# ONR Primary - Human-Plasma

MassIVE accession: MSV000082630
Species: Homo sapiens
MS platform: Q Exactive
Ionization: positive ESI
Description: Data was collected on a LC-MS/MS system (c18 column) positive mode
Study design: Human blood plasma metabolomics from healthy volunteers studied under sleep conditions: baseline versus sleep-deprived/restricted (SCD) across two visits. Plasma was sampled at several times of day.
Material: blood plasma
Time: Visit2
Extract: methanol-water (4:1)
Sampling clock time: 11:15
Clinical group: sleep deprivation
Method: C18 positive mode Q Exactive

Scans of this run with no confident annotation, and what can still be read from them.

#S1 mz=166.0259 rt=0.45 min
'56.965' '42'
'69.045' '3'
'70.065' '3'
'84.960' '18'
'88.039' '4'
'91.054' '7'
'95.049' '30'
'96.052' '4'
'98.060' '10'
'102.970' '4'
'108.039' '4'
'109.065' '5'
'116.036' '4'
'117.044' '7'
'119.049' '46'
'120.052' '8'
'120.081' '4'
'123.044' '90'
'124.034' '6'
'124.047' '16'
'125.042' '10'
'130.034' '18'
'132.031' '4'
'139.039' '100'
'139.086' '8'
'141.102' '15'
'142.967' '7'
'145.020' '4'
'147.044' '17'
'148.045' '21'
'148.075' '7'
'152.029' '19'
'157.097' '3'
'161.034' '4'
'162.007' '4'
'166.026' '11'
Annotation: Small ions: 98.060 C5H8NO+.

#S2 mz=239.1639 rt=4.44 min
'57.034' '7' C3H5O+
'81.070' '9' C6H9+
'109.101' '7' C8H13+
'121.101' '15' C9H13+
'129.162' '6'
'133.100' '9' C10H13+
'135.116' '7' C10H15+
'159.069' '7'
'175.148' '10' C13H19+
'211.169' '10' C13H23O2+
'239.163' '100' C14H23O3+ (precursor)
Annotation: Tentative composition C14H23O3+. (p = 0.88)

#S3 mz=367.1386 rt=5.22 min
'149.060' '15' C9H9O2+
'191.106' '100' C12H15O2+
'192.109' '3'
'299.116' '3'
Annotation: Tentative composition C18H23O8+. (p = 0.80)

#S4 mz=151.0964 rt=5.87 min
'51.003' '3'
'81.070' '6'
'89.060' '100' C4H9O2+
'95.086' '16'
'100.024' '4'
'109.101' '9'
'113.062' '4'
'116.888' '4'
'123.080' '5'
'128.019' '7'
'134.070' '5'
'137.963' '4'
'151.097' '6' C6H15O4+ (precursor)
Annotation: [M+H]+ of C6H14O4, probably Triethylene glycol, OCCOCCOCCO. (p = 0.75).
Candidates for C6H14O4 [M+H]+, with the chance of each: 0.75 Triethylene glycol, OCCOCCOCCO; 0.25 not listed

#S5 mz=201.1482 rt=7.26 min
'55.998' '5'
'57.070' '45' C4H9+
'69.070' '4'
'71.013' '67' C3H3O2+
'89.023' '100' C3H5O3+
'117.959' '6'
'119.052' '5'
Annotation: Likely formula C11H20O3 ([M+H]+, ion C11H21O3+). (p = 0.88).
Candidates for C11H20O3 [M+H]+, with the chance of each: 0.11 octyl 3-oxopropanoate, CCCCCCCCOC(=O)CC=O; 0.09 butyl 3-butoxyprop-2-enoate, CCCCOC=CC(=O)OCCCC; 0.80 not listed

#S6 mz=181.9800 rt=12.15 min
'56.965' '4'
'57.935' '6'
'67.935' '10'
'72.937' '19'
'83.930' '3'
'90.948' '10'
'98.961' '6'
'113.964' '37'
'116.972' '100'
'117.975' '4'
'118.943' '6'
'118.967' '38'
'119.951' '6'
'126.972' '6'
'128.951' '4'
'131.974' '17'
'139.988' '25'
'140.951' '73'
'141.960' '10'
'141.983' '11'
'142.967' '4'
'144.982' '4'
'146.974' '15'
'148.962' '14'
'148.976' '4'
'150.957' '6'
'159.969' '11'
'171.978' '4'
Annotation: Reads as inorganic or metal-containing ion. (p = 0.80)
